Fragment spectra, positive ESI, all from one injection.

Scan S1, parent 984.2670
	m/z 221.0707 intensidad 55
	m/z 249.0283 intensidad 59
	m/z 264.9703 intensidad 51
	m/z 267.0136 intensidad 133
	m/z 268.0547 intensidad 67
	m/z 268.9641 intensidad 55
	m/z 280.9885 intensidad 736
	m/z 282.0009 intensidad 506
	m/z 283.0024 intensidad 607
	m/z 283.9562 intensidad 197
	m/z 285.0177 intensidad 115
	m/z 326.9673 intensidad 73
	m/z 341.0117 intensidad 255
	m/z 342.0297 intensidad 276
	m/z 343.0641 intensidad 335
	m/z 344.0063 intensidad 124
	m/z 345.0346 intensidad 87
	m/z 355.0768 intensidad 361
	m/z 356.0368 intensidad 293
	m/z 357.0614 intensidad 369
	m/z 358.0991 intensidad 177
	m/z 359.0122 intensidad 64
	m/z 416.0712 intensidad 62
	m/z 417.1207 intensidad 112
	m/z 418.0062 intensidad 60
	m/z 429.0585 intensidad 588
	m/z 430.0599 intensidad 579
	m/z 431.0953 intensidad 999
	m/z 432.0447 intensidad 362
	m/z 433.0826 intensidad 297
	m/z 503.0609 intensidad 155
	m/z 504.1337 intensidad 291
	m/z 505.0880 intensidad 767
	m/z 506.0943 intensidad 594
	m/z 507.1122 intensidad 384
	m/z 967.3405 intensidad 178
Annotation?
Reads as siloxane background ion. This scan alone may not settle the call. Observed at 4000 s.

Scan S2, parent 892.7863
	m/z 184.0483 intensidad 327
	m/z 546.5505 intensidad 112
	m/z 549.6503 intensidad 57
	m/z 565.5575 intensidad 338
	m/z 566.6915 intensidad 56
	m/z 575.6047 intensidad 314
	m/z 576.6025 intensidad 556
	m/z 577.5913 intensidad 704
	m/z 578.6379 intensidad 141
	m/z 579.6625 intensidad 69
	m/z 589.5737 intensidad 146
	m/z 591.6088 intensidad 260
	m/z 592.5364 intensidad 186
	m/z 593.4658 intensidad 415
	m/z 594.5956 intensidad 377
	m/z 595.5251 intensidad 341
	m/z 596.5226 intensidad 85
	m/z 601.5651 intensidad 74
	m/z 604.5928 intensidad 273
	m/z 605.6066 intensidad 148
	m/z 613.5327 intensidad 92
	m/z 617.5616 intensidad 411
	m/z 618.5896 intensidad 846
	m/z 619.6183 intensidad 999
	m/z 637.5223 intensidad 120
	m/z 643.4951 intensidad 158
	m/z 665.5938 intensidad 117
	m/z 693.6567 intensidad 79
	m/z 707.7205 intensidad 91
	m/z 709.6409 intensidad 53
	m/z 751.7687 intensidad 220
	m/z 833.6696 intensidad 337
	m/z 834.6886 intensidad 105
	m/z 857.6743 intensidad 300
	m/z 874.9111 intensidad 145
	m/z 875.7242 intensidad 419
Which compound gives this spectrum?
Best ion formula, uncertain: C55H106NO7+. This scan alone may not settle the call. Observed at 3986 s.

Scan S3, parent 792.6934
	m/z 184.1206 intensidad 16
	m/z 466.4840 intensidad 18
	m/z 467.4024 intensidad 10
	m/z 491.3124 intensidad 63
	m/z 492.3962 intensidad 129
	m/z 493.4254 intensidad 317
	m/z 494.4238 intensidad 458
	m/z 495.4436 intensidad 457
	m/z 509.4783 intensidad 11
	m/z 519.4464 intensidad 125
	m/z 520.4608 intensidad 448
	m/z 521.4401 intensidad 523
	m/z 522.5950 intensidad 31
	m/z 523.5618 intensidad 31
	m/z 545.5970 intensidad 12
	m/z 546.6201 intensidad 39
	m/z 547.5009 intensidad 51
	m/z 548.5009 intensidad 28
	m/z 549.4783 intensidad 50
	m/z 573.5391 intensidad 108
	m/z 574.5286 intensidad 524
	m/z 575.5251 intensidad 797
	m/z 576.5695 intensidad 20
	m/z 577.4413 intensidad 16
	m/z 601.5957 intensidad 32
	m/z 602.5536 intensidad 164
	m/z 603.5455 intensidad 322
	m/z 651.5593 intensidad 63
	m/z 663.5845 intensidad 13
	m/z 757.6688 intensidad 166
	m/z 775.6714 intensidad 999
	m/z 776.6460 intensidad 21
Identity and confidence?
Best ion formula, uncertain: C49H92NO6+. What was isolated is the M+2 isotope of that ion. Observed at 4031 s.

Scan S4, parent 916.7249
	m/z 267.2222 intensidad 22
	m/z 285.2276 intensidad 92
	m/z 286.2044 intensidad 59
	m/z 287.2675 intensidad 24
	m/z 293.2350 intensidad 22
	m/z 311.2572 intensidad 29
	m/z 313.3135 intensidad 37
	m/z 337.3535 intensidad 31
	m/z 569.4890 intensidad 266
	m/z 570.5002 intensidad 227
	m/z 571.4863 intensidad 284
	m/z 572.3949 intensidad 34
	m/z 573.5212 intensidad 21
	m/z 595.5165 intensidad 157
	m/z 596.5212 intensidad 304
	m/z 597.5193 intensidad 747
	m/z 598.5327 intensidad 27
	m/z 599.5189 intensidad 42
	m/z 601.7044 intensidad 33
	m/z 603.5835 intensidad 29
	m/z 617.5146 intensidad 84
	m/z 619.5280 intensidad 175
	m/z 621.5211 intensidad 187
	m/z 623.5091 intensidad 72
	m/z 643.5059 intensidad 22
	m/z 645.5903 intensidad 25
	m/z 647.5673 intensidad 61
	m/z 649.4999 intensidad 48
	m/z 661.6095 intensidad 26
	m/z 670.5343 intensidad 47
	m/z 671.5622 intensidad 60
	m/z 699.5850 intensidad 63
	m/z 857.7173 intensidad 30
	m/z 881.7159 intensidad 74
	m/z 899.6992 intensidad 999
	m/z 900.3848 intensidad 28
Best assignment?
Best ion formula, uncertain: C59H96NO6+. What was isolated is the M+2 isotope of that ion. Observed at 4022 s.

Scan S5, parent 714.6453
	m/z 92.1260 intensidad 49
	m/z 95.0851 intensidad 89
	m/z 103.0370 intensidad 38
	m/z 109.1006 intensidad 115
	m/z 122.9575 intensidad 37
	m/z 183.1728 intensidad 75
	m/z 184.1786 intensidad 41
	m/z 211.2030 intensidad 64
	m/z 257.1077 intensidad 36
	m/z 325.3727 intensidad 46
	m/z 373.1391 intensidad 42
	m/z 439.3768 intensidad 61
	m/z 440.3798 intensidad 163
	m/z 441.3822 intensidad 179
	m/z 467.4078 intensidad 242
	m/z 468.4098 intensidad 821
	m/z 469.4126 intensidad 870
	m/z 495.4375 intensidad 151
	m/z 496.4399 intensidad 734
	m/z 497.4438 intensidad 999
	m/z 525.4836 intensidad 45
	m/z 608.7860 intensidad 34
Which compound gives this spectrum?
Best ion formula, uncertain: C43H86NO6+. What was isolated is the M+2 isotope of that ion. Observed at 4002 s.

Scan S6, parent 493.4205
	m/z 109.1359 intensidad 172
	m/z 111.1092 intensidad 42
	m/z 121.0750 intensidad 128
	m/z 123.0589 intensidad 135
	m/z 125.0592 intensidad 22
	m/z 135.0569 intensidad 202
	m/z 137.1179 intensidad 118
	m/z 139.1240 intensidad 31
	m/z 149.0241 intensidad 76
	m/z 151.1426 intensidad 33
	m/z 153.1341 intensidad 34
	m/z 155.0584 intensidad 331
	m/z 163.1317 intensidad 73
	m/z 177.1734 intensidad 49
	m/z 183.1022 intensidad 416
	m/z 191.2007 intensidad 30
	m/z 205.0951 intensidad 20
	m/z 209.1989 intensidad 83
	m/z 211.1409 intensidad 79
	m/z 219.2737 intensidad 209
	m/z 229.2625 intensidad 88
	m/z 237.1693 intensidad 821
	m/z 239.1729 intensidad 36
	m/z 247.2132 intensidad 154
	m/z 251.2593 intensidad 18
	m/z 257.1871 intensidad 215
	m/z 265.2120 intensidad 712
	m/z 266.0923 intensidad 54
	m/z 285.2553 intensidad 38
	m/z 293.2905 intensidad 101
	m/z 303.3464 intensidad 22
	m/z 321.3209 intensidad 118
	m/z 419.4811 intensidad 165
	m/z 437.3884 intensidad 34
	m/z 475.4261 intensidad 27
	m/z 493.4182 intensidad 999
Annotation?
Low-mass fragments fit 163.1317 C8H19O3+, 121.0750 C7H9N2+. Observed at 4012 s.

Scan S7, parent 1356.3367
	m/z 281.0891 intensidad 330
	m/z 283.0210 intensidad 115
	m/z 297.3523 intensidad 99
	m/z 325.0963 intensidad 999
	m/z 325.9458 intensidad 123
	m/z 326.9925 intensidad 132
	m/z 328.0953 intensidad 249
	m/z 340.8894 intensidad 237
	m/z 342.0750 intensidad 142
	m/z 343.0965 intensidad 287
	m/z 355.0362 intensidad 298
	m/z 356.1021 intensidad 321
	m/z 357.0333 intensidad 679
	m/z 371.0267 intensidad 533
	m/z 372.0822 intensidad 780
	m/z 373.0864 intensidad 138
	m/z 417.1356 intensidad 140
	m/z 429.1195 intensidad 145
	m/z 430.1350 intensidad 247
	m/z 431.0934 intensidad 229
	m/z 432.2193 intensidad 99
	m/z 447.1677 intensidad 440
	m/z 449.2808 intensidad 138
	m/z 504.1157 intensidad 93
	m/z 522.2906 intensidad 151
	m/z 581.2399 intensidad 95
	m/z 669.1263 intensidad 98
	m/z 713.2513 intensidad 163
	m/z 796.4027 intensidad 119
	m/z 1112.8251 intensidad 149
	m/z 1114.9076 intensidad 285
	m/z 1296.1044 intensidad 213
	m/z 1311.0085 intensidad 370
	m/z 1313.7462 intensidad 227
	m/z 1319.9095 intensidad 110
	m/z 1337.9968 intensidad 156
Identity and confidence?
Best ion formula, uncertain: C88H175N2O6+. This ion alone may not settle the call. Observed at 3992 s.

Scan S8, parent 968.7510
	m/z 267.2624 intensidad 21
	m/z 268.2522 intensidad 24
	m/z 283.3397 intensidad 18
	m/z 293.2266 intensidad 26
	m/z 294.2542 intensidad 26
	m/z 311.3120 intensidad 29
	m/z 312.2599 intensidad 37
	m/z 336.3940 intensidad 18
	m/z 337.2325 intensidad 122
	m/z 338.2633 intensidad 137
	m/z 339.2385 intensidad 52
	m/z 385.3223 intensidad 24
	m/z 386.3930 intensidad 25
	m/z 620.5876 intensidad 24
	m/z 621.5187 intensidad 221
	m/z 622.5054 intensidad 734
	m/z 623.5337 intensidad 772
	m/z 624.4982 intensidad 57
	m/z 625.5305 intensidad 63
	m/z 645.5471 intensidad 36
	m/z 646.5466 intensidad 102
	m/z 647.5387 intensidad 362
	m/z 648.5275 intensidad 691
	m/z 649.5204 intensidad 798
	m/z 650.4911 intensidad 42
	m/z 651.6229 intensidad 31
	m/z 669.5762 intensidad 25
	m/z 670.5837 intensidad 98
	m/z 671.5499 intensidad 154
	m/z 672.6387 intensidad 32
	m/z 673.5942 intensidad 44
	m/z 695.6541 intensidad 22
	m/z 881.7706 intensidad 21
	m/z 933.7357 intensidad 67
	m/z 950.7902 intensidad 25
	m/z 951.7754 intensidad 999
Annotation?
Best ion formula, uncertain: C63H100NO6+. What was isolated is the M+2 isotope of that ion. Observed at 4039 s.

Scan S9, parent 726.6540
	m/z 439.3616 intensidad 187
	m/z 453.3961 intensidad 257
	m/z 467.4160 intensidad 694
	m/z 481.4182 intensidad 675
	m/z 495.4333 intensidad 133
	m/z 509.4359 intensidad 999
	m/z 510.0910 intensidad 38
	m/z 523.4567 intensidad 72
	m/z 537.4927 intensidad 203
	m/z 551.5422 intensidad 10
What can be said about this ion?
Composition C44H88NO6+; not identified further. Some main peaks are unassigned, so the spectrum may be mixed. Observed at 4043 s.

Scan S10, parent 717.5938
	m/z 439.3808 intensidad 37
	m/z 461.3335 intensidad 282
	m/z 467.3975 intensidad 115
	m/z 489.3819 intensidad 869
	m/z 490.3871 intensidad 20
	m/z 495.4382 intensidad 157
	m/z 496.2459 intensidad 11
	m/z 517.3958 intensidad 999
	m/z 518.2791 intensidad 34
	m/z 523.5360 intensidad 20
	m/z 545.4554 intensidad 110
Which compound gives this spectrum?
Composition C43H82NaO6+; not identified further. This scan alone may not settle the call. Some main peaks are unassigned, so the spectrum may be mixed. Observed at 4005 s.

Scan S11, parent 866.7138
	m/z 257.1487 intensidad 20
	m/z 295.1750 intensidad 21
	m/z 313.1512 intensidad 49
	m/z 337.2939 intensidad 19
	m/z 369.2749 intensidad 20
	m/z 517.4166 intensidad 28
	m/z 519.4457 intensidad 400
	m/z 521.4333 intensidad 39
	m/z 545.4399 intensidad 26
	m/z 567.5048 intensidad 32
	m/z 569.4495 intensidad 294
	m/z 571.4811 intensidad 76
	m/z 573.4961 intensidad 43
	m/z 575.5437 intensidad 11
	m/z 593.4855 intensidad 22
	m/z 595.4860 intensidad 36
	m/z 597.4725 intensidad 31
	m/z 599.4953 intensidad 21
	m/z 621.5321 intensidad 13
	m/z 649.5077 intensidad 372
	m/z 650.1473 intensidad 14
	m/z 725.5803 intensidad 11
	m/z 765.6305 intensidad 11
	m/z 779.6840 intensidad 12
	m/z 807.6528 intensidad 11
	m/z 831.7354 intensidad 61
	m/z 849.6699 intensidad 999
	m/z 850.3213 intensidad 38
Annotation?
Best ion formula, uncertain: C55H96NO6+. Observed at 4034 s.

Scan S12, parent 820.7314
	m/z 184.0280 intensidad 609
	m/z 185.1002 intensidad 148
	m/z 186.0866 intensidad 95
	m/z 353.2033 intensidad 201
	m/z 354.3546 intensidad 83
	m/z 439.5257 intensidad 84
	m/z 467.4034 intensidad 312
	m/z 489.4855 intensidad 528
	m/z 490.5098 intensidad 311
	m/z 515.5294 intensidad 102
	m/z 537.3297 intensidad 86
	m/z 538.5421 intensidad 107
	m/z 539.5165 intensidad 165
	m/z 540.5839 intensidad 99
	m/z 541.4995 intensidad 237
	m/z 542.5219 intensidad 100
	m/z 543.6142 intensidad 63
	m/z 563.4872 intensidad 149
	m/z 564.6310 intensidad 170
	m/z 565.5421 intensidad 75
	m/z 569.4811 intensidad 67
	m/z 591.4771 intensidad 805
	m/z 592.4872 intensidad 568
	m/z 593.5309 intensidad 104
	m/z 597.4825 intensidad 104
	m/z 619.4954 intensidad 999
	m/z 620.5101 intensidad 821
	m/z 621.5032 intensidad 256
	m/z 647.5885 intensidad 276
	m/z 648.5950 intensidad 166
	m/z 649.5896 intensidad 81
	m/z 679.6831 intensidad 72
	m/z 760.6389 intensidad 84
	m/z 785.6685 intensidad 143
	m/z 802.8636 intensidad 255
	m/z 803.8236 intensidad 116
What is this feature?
Best ion formula, uncertain: C51H98NO6+. Observed at 4015 s.

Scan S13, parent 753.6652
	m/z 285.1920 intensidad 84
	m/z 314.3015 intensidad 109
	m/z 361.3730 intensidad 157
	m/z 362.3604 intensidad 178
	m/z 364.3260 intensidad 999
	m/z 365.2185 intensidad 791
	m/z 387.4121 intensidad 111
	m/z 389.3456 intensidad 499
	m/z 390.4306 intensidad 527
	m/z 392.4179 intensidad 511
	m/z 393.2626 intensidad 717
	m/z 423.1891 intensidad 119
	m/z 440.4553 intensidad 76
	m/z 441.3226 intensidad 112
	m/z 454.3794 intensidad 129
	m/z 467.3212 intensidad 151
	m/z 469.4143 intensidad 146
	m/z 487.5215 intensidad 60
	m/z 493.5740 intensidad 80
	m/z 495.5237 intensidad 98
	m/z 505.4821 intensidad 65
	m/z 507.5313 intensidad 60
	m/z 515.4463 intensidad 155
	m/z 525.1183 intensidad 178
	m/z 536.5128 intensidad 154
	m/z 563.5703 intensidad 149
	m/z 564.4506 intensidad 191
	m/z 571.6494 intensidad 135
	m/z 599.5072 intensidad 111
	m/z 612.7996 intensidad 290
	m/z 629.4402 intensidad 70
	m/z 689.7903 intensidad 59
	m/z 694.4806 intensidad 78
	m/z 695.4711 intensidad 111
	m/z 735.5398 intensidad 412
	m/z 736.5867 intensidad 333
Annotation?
Best ion formula, uncertain: C45H89N2O6+. This ion alone may not settle the call. Some main peaks are unassigned, so the spectrum may be mixed. Observed at 4004 s.

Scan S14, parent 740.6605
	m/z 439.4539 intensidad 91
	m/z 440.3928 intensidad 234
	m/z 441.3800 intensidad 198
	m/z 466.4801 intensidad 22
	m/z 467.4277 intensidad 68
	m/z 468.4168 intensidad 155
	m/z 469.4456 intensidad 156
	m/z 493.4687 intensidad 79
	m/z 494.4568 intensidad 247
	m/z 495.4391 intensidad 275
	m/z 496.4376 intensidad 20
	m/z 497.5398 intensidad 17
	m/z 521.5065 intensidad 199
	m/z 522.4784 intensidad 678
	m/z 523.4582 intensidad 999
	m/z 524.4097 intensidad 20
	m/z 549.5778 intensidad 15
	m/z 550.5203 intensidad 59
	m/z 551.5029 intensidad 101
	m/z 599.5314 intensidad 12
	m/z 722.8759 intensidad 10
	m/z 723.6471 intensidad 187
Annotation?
Candidate ion formulas, none certain: C47H86N3O3+ 0.47. Observed at 4009 s.

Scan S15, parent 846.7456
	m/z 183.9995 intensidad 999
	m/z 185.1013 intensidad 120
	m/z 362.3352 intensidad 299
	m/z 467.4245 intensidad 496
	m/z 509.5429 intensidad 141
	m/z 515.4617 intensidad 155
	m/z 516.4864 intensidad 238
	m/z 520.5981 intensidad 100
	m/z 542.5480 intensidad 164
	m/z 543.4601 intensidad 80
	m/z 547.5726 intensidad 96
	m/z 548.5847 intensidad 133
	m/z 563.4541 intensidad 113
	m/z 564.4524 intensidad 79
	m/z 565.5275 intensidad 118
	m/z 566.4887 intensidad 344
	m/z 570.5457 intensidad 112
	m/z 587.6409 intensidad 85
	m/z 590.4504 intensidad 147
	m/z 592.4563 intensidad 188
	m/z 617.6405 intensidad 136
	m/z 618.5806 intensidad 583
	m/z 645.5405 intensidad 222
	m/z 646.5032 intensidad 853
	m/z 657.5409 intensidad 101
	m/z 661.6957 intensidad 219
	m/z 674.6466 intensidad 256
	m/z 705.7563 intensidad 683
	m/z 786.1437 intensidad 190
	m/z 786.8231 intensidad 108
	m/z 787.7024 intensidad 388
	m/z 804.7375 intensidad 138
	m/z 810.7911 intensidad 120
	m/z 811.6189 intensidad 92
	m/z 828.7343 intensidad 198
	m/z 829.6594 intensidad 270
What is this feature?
Best ion formula, uncertain: C53H100NO6+. Observed at 4026 s.

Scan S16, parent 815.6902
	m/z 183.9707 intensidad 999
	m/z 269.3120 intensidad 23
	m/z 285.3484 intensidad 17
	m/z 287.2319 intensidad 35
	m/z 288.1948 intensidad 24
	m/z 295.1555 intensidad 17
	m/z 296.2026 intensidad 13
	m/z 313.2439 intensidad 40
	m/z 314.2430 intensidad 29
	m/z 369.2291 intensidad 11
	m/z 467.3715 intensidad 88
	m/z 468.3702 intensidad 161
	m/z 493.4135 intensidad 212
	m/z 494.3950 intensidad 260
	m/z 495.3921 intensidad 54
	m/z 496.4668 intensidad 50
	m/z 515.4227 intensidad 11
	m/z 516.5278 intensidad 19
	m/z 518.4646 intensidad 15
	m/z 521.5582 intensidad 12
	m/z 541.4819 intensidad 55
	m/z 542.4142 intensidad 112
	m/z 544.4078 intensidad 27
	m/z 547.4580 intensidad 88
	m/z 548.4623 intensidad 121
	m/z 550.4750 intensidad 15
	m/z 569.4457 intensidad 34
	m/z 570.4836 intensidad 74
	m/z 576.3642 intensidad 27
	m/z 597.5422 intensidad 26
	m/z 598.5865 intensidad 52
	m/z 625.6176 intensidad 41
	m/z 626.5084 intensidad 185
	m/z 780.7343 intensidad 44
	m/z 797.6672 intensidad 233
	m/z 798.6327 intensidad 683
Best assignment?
Best ion formula, uncertain: C51H92NO6+. What was isolated is the M+1 isotope of that ion. Observed at 4028 s.

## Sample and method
Organism: Mus musculus
Study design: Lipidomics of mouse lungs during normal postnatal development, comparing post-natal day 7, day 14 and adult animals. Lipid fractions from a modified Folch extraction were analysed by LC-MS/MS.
Sample: strain: C57BL/6J; method: LC-MS/MS lipidomics, HSS T3 column, Velos Orbitrap, positive mode; material: lung
Project: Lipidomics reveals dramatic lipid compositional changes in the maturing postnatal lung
Keywords: lipidomics, metabolomics, lung, development, proteomics
